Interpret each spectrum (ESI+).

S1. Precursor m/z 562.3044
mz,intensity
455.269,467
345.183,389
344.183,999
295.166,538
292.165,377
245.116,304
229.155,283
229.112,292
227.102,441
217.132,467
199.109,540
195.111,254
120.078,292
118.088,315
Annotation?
No annotation. RT 211 s.

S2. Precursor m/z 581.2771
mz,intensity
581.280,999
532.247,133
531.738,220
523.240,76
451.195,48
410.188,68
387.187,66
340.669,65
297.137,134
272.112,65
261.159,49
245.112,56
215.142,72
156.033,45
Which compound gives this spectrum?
Unassigned. RT 211 s.

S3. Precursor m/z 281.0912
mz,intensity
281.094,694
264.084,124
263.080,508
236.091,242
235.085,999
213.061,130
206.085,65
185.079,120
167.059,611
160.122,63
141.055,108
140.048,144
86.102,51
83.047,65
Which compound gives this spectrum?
C16H13N2O3+; most likely C16H12N2O3 as [M+H]+. No structure assigned. RT 213 s.
Peaks: 140.048 = C10H6N+; 235.085 = C15H11N2O+; 263.080 = C16H11N2O2+; 281.094 = C16H13N2O3+ (precursor)

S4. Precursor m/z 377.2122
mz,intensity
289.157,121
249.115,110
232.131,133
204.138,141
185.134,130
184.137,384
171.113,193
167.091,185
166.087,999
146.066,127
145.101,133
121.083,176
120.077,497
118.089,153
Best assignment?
By mass alone: 145.101 C11H13+. RT 216 s.

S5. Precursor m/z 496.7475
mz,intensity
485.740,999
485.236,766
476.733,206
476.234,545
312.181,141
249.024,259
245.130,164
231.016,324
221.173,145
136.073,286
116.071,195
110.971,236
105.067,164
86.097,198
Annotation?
By mass alone: 116.071 C5H10NO2+, 86.097 C5H12N+. Often a marker: 86.097 (leucine or isoleucine immonium); isomers are possible. RT 219 s.

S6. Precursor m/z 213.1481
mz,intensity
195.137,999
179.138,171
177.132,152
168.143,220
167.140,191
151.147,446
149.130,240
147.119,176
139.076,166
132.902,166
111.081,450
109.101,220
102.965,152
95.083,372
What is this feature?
C12H21O3+; most likely C12H20O3 as [M+H]+. No structure assigned. RT 221 s.

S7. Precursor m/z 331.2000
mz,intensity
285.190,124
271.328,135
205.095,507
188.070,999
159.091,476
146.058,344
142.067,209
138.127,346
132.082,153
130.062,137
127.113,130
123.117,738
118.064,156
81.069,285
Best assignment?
Tentatively Trp-C8:0, CCCCCCCC(=O)NC(Cc1c[nH]c2ccccc12)C(=O)O or a related isomer (C19H26N2O3, [M+H]+). This scan alone may not settle the call. RT 223 s.
Peaks: 81.069 = C6H9+; 118.064 = C8H8N+; 123.117 = C9H15+; 132.082 = C9H10N+; 138.127 = C9H16N+; 159.091 = C10H11N2+; 188.070 = C11H10NO2+; 205.095 = C11H13N2O2+
Candidates for C19H26N2O3 [M+H]+, with the chance of each: Trp-C8:0, CCCCCCCC(=O)NC(Cc1c[nH]c2ccccc12)C(=O)O: 13%; 3-(1H-indol-3-yl)-2-(2-propylpentanoylamino)propanoic acid, CCCC(CCC)C(=O)NC(Cc1c[nH]c2ccccc12)C(=O)O: 4%; not listed: 83%

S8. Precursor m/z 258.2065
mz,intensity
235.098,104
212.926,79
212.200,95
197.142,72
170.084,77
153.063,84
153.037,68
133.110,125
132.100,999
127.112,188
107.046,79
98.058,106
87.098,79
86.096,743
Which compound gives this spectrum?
Ion formula C14H28NO3+; adduct and structure open. This scan alone may not settle the call. Some main peaks are unassigned, so the spectrum may be mixed. RT 224 s.

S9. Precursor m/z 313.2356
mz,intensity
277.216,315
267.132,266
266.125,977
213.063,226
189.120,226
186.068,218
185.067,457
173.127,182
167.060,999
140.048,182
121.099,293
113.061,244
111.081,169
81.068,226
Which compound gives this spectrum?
Unknown. RT 224 s.

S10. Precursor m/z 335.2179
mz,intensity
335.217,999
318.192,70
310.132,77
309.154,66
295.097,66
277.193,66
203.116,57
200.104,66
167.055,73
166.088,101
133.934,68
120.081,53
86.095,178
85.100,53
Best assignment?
Losses from the precursor: NH3 to 318.192. By mass alone: 85.100 C6H13+. RT 224 s.

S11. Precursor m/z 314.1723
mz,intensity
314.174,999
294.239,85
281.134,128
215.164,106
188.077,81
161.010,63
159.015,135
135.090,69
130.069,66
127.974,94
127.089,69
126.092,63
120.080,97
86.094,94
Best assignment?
Best ion formula, uncertain: C19H24NO3+. This scan alone may not settle the call. RT 229 s.

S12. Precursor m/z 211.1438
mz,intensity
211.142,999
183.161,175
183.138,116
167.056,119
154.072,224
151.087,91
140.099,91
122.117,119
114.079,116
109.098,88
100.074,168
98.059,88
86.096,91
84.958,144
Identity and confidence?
C11H19N2O2+; most likely C11H18N2O2 as [M+H]+. No structure assigned. RT 239 s.

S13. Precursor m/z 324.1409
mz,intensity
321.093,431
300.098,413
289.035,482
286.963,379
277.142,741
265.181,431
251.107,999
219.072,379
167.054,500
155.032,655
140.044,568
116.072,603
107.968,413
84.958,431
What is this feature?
Best ion formula, uncertain: C14H23NNaO6+. This scan alone may not settle the call. RT 239 s.

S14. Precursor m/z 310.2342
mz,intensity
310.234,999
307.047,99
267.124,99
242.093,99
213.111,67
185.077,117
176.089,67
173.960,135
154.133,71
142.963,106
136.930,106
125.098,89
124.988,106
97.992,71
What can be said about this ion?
Ion formula C16H33NNaO3+; adduct and structure open. Another ion of the same compound would help confirm this. RT 242 s.

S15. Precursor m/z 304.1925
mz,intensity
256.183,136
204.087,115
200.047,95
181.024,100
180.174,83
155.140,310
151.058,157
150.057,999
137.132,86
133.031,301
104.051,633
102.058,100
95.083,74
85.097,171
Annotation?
Ion formula C15H30NO3S+; adduct and structure open. This scan alone may not settle the call. RT 246 s.

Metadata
Species named by the depositors: Homo sapiens
Instrument: maXis
Preparation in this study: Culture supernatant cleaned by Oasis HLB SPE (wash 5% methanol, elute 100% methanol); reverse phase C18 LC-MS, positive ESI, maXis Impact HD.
Sample metadata: material: culture supernatant; medium: tryptic soy broth; extract: SPE, 100% methanol elution; strain: Streptococcus sp. C150; method: C18 reverse phase, positive ESI, maXis Impact HD; setting: aerobic
Title: HMP cultures full set
Repository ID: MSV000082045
